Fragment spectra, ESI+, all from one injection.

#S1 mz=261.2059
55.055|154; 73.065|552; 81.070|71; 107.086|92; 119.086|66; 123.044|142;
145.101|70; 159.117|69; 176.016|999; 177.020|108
Ion formula probably C14H29O4+. Retention 283 s.

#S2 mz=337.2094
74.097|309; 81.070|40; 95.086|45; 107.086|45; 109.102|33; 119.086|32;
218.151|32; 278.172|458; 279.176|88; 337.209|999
Fragments with one fitting formula: 119.086 C9H11+, 109.102 C8H13+, 107.086 C8H11+, 95.086 C7H11+, 81.070 C6H9+, 74.097 C4H12N+. No confident formula. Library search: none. Retention 284 s.

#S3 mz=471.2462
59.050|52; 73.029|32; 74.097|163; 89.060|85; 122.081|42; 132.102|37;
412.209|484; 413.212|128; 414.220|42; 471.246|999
Fragments with one fitting formula: 132.102 C6H14NO2+, 122.081 C4H12NO3+, 89.060 C4H9O2+, 74.097 C4H12N+, 73.029 C3H5O2+. Possible markers: 89.060 (polyethylene glycol unit). No confident formula. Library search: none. Retention 285 s.

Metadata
Source given for the study: environmental samples
Mass spectrometer: Q Exactive HF
Preparation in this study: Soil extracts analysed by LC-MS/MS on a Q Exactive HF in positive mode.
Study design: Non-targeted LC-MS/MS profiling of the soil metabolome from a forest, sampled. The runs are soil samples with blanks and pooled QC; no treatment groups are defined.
Setting: forest
Method: positive mode LC-MS/MS, Q Exactive HF
Material: forest soil
Title: Tuebingen Forest Soil Meta-Metabolome
Tags: Soil, Meta-Metabolome
Repository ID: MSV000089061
